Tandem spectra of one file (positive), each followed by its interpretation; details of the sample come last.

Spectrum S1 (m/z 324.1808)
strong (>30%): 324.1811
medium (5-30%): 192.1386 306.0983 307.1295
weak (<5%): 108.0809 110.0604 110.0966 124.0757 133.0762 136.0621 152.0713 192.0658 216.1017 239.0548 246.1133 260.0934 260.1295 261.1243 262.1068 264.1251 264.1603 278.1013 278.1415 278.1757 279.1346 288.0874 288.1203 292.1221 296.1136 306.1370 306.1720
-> Fragments with one fitting formula: 152.0713 C8H10NO2+, 136.0621 C5H6N5+, 133.0762 C8H9N2+, 124.0757 C7H10NO+, 110.0966 C7H12N+, 110.0604 C6H8NO+, 108.0809 C7H10N+. RT 2.5 min.

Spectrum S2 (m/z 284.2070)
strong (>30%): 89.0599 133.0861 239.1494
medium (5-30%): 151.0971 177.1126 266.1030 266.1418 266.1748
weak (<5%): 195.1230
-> Fragments with one fitting formula: 151.0971 C6H15O4+. RT 2.5 min.

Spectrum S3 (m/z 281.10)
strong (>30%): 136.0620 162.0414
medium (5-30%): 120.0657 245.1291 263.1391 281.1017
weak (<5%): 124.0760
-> Fragments with one fitting formula: 162.0414 C6H4N5O+, 136.0620 C5H6N5+, 120.0657 C4H10NO3+. Often a marker: 136.0620 (protonated adenine); isomers are possible. RT 2.4 min.

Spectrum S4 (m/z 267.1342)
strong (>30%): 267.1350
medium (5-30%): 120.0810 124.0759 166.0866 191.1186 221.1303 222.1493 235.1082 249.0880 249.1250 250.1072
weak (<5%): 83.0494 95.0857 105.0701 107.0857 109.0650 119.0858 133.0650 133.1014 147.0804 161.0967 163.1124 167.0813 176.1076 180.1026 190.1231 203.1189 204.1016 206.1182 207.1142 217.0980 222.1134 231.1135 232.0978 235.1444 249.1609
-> Fragments with one fitting formula: 163.1124 C11H15O+, 133.1014 C10H13+, 124.0759 C7H10NO+, 120.0810 C8H10N+, 119.0858 C9H11+, 109.0650 C7H9O+, 107.0857 C8H11+, 105.0701 C8H9+, 95.0857 C7H11+, 83.0494 C5H7O+. Often a marker: 120.0810 (phenylalanine immonium); isomers are possible. RT 2.6 min.

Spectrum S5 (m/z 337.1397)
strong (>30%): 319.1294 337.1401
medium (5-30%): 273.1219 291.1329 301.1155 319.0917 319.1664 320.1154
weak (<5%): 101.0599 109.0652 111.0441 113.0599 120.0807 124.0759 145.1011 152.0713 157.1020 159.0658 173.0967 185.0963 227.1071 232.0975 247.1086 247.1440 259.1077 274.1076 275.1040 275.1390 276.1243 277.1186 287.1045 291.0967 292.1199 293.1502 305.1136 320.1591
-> Fragments with one fitting formula: 157.1020 C12H13+, 152.0713 C8H10NO2+, 145.1011 C11H13+, 124.0759 C7H10NO+, 120.0807 C8H10N+, 113.0599 C6H9O2+, 111.0441 C6H7O2+, 109.0652 C7H9O+, 101.0599 C5H9O2+. RT 2.4 min.

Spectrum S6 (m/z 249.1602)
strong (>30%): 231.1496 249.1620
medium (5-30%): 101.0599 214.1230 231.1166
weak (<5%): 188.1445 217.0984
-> Fragments with one fitting formula: 101.0599 C5H9O2+. RT 2.5 min.

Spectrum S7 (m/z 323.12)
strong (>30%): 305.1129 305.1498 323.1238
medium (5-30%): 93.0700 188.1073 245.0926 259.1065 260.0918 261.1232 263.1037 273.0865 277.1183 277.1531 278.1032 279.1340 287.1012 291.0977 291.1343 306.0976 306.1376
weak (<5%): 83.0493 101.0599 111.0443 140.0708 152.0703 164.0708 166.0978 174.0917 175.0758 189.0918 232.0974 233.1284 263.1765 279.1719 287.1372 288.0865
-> Fragments with one fitting formula: 140.0708 C7H10NO2+, 111.0443 C6H7O2+, 101.0599 C5H9O2+, 93.0700 C7H9+, 83.0493 C5H7O+. RT 2.5 min.

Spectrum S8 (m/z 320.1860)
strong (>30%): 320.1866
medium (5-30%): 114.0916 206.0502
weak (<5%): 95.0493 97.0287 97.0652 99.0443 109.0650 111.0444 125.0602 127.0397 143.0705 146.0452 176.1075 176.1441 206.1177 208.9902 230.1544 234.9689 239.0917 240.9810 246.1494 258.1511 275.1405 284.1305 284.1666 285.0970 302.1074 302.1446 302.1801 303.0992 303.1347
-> Fragments with one fitting formula: 146.0452 C5H8NO4+, 143.0705 C7H11O3+, 114.0916 C6H12NO+, 111.0444 C6H7O2+, 99.0443 C5H7O2+, 97.0652 C6H9O+. RT 2.6 min.

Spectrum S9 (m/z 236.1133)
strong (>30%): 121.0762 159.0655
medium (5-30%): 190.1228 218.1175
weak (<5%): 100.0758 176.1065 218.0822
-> Fragments with one fitting formula: 159.0655 C7H11O4+, 121.0762 C7H9N2+. RT 2.5 min.

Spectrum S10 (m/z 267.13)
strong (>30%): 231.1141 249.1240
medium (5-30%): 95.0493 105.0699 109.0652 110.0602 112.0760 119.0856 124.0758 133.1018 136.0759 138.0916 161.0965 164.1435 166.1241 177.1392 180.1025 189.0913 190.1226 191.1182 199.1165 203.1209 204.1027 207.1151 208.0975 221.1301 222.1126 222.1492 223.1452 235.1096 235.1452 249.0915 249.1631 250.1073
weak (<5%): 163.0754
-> Probably not a sample metabolite as such: calcium adduct ion, CaC10H27O3S+. Confidence 0.51. RT 2.4 min.

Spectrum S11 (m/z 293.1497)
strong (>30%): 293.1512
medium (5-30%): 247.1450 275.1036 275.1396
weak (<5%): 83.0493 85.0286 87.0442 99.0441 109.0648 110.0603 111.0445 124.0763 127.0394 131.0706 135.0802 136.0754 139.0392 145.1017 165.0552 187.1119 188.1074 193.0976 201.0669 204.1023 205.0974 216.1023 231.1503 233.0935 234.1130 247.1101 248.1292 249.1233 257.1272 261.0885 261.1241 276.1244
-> Fragments with one fitting formula: 145.1017 C11H13+, 139.0392 C7H7O3+, 131.0706 C6H11O3+, 127.0394 C6H7O3+, 124.0763 C7H10NO+, 111.0445 C6H7O2+, 110.0603 C6H8NO+, 109.0648 C7H9O+, 99.0441 C5H7O2+, 87.0442 C4H7O2+, 85.0286 C4H5O2+, 83.0493 C5H7O+. RT 2.6 min.

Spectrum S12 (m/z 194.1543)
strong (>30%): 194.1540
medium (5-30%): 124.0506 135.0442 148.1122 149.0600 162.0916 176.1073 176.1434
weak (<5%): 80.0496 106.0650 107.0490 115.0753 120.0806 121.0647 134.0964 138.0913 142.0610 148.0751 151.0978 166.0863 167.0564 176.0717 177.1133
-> Fragments with one fitting formula: 151.0978 C7H11N4+, 148.1122 C10H14N+, 134.0964 C9H12N+, 121.0647 C8H9O+, 120.0806 C8H10N+, 106.0650 C7H8N+, 80.0496 C5H6N+. RT 2.4 min.

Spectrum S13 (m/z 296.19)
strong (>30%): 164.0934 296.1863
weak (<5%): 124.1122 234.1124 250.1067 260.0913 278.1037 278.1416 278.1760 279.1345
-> Fragments with one fitting formula: 164.0934 C7H10N5+, 124.1122 C8H14N+. RT 2.4 min.

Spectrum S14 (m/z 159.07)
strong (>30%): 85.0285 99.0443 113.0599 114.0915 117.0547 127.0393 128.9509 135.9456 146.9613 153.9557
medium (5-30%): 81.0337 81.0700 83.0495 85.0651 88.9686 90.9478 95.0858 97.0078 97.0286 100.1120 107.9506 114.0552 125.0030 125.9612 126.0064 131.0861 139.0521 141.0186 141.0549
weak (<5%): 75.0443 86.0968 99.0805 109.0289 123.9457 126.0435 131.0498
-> Reads as inorganic or metal-containing ion. A better scan would help confirm this. Confidence 0.78. RT 2.4 min.

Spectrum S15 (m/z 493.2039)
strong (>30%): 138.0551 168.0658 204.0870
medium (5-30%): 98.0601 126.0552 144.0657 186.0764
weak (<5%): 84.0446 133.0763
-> Fragments with one fitting formula: 168.0658 C8H10NO3+, 144.0657 C6H10NO3+, 138.0551 C7H8NO2+, 126.0552 C6H8NO2+, 98.0601 C5H8NO+. RT 2.5 min.

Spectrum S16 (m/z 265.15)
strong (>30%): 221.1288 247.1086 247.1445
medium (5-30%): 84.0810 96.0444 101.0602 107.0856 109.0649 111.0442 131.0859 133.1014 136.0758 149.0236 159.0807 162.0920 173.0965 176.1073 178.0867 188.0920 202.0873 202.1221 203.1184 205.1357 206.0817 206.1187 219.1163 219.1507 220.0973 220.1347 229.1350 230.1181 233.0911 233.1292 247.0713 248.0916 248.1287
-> Fragments with one fitting formula: 84.0810 C5H10N+. RT 2.5 min.

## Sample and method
Source given for the study: environmental samples
MS platform: Q Exactive
Study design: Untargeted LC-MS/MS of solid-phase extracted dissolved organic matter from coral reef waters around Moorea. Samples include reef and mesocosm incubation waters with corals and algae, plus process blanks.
Setting: coral reef, Moorea
Extract: solid-phase extraction (PPL)
Material: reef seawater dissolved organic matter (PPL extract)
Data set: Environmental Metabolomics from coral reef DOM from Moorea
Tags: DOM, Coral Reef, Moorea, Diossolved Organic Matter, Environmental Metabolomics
